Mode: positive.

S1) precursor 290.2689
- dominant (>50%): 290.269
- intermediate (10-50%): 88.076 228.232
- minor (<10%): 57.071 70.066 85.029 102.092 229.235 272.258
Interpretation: [M+H]+ of C16H35NO3; probably 2-[decyl-[2-(2-hydroxyethoxy)ethyl]amino]ethanol, CCCCCCCCCCN(CCO)CCOCCO or a near isomer. Estimated probability 0.72. RT = 1.9 min.
Peak assignments: 57.071 C4H9+; 70.066 C4H8N+; 85.029 C4H5O2+; 88.076 C4H10NO+; 102.092 C5H12NO+; 228.232 C14H30NO+ (loss of C2H6O2); 290.269 C16H36NO3+ precursor
Structure candidates for C16H35NO3 [M+H]+, most likely first: 2-[decyl-[2-(2-hydroxyethoxy)ethyl]amino]ethanol, CCCCCCCCCCN(CCO)CCOCCO: 0.72; not listed: 0.28

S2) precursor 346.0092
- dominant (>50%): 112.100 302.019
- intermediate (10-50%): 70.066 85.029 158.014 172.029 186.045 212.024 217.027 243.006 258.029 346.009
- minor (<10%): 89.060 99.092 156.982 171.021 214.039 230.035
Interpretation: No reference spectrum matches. No formula scored well. Mass differences fit CO2 to 302.019. Fragments with one fitting formula: 99.092 C5H11N2+, 89.060 C4H9O2+, 85.029 C4H5O2+, 70.066 C4H8N+. RT = 2.1 min

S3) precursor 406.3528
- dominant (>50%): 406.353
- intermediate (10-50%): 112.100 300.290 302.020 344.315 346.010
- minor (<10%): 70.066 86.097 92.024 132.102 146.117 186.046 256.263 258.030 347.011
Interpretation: [M+H]+ of C22H47NO5; probably CCCCCCCCCCCCN(CCOCCO)CCOCCOCCO or a near isomer. RT = 2.2 min

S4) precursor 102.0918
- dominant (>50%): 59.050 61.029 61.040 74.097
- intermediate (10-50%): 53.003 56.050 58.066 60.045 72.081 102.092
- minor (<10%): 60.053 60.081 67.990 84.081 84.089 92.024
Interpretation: Best ion formula, uncertain: C5H12NO+. Estimated probability 0.90. RT = 2.0 min.
Peak assignments: 56.050 C3H6N+ (loss of C2H6O); 58.066 C3H8N+ (loss of C2H4O); 59.050 C3H7O+ (loss of C2H5N); 60.045 C2H6NO+ (loss of C3H6); 60.081 C3H10N+ (loss of C2H2O); 72.081 C4H10N+ (loss of CH2O); 74.097 C4H12N+ (loss of CO); 84.081 C5H10N+ (loss of H2O); 102.092 C5H12NO+ precursor

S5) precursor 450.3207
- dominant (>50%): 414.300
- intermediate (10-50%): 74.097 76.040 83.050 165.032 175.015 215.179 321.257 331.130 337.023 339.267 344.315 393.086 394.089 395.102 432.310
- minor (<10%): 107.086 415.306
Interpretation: Ion C26H44NO5+, likely [M+H]+ of C26H43NO5; structure open. RT = 2.2 min

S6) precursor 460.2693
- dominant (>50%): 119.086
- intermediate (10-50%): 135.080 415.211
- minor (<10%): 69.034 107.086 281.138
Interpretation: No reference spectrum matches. No formula scored well. Fragments with one fitting formula: 135.080 C9H11O+, 119.086 C9H11+, 107.086 C8H11+. RT = 2.0 min

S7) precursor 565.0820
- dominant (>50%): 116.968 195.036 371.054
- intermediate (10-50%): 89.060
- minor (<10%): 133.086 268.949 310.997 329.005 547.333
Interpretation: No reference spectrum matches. No formula scored well. Fragments with one fitting formula: 133.086 C6H13O3+, 89.060 C4H9O2+. RT = 2.2 min

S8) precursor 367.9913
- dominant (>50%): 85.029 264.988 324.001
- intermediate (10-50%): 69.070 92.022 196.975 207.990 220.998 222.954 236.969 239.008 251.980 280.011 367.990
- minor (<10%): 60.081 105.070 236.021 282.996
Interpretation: Likely iron adduct ion: FeC9H14NO11+. Estimated probability 0.81. RT = 2.0 min

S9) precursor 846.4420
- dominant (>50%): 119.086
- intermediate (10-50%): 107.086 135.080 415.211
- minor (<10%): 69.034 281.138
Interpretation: Ion C48H64NO12+, likely [2M+NH4]+ of C24H30O6; structure open. This ion alone may not settle the call. Estimated probability 0.80. RT = 2.1 min.
Peak assignments: 69.034 C4H5O+; 107.086 C8H11+; 119.086 C9H11+; 135.080 C9H11O+

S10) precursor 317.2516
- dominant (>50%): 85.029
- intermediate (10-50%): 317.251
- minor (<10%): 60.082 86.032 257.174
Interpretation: Ion formula C17H34NO4+; adduct and structure open. The selected precursor is its M+1 isotope peak. Estimated probability 0.92. RT = 1.9 min

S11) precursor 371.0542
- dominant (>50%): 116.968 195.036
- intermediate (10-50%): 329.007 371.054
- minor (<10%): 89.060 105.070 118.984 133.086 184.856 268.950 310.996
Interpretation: Reads as metal adduct ion. Estimated probability 0.78. RT = 1.9 min

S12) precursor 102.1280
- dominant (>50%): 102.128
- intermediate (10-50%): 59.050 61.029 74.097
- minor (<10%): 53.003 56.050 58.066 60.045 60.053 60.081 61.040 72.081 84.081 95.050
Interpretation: Best ion formula, uncertain: C6H16N+. RT = 2.2 min

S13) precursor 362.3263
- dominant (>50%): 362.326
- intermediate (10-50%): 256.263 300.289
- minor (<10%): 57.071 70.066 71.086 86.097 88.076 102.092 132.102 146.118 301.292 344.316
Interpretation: Ion formula C20H44NO4+; adduct and structure open. RT = 2.2 min

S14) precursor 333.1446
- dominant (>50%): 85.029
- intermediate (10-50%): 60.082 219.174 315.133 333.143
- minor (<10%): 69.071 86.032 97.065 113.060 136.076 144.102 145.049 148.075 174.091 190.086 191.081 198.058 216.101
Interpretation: Ion C17H21N2O5+, likely [M+H]+ of C17H20N2O5; structure open. This scan alone may not settle the call. Estimated probability 0.84. RT = 1.9 min.
Peak assignments: 60.082 C3H10N+; 69.071 C5H9+; 85.029 C4H5O2+; 97.065 C6H9O+; 113.060 C6H9O2+; 136.076 C8H10NO+; 144.102 C7H14NO2+; 145.049 C6H9O4+; 148.075 C9H10NO+; 174.091 C11H12NO+; 333.143 C17H21N2O5+ precursor

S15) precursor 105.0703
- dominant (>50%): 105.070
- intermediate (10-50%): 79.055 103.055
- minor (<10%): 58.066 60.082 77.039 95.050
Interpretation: Ion formula C8H9+; adduct and structure open. RT = 2.0 min

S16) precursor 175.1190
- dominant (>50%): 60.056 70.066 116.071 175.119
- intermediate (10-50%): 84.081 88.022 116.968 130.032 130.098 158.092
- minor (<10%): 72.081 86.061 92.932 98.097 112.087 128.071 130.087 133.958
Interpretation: [M+H]+ of C6H14N4O2; best candidate, uncertain: Arginine, NC(N)=NCCCC(N)C(=O)O. Class: Carboxylic acids and derivatives. Estimated probability 0.68. RT = 1.9 min.
Peak assignments: 70.066 C4H8N+; 72.081 C4H10N+; 84.081 C5H10N+ (loss of CH5N3O2); 86.061 C4H8NO+ (loss of C2H7N3O); 112.087 C5H10N3+ (loss of CH5NO2); 116.071 C5H10NO2+ (loss of CH5N3); 130.098 C5H12N3O+ (loss of CH3NO); 158.092 C6H12N3O2+ (loss of NH3); 175.119 C6H15N4O2+ precursor
Structure candidates for C6H14N4O2 [M+H]+, most likely first: Arginine, NC(N)=NCCCC(N)C(=O)O: 0.68; not listed: 0.32

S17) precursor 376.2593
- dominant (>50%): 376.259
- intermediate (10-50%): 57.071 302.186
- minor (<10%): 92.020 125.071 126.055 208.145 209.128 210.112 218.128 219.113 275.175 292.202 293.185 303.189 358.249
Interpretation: Ion formula C21H34N3O3+; adduct and structure open. Estimated probability 0.97. RT = 2.1 min.
Peak assignments: 57.071 C4H9+; 125.071 C6H9N2O+; 126.055 C6H8NO2+; 208.145 C11H18N3O+; 209.128 C11H17N2O2+; 210.112 C11H16NO3+; 218.128 C12H16N3O+; 219.113 C12H15N2O2+; 275.175 C16H23N2O2+; 358.249 C21H32N3O2+ (loss of H2O); 376.259 C21H34N3O3+ precursor

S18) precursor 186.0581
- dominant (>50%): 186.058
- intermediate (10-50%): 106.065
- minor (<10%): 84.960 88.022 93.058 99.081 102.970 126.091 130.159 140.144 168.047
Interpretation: Best ion formula, uncertain: C8H12NO2S+. Estimated probability 0.62. RT = 1.9 min.
Peak assignments: 88.022 C3H6NS+ (loss of C5H6O2); 93.058 C6H7N+•; 99.081 C6H11O+ (loss of C2HNOS); 106.065 C7H8N+ (loss of CH4O2S); 126.091 C7H12NO+ (loss of COS); 186.058 C8H12NO2S+ precursor

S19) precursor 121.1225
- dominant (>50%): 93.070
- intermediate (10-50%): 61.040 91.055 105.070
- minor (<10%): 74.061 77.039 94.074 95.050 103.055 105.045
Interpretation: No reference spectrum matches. No formula scored well. RT = 1.9 min

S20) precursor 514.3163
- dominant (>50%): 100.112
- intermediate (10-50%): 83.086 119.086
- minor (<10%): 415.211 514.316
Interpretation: Best ion formula, uncertain: C30H44NO6+. Estimated probability 0.81. RT = 2.2 min.
Peak assignments: 83.086 C6H11+; 100.112 C6H14N+; 119.086 C9H11+; 514.316 C30H44NO6+ precursor

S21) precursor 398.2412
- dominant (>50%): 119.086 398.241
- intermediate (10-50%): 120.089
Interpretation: Likely CC(C)(C)C(=O)Nc1cc(NC(=O)C(C)(C)C)cc(NC(=O)C(C)(C)C)c1 (C21H33N3O3, [M+Na]+). This ion alone may not settle the call. Estimated probability 0.70. RT = 2.1 min.
Peak assignments: 119.086 C9H11+; 398.241 C21H33N3NaO3+ precursor

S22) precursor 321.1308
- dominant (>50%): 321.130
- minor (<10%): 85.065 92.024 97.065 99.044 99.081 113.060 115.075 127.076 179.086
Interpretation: Likely Hexaethylene glycol, OCCOCCOCCOCCOCCOCCO (C12H26O7, [M+K]+). This ion alone may not settle the call. Estimated probability 0.77. RT = 1.9 min.
Peak assignments: 85.065 C5H9O+; 97.065 C6H9O+; 99.044 C5H7O2+; 99.081 C6H11O+; 113.060 C6H9O2+; 115.075 C6H11O2+; 127.076 C7H11O2+; 321.130 C12H26KO7+ precursor

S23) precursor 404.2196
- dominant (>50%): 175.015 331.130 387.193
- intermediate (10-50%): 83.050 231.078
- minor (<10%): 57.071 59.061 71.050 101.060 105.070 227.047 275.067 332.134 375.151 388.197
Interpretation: Reads as metal adduct ion. Estimated probability 0.57. RT = 2.3 min

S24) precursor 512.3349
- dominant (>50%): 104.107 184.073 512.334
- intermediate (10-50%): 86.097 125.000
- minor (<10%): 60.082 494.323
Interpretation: A weak lead: LPC 16:0;O, C24H50NO8P, [M+H]+. Estimated probability 0.98. RT = 1.9 min.
Peak assignments: 60.082 C3H10N+; 86.097 C5H12N+; 104.107 C5H14NO+; 125.000 C2H6O4P+; 184.073 C5H15NO4P+; 512.334 C24H51NO8P+ precursor

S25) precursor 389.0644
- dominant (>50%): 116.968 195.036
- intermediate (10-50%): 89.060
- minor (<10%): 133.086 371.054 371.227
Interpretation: The ion at 195.036 would be the monomer if this is a proton-bound dimer. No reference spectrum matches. No formula scored well. Fragments with one fitting formula: 133.086 C6H13O3+, 89.060 C4H9O2+. RT = 2.1 min

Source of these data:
MS platform: Q-Exactive MS
Study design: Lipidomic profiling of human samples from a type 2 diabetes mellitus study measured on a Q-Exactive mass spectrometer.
This injection: run type: pooled QC
Title: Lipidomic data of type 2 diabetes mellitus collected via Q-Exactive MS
Tags: metabolomics
Accession: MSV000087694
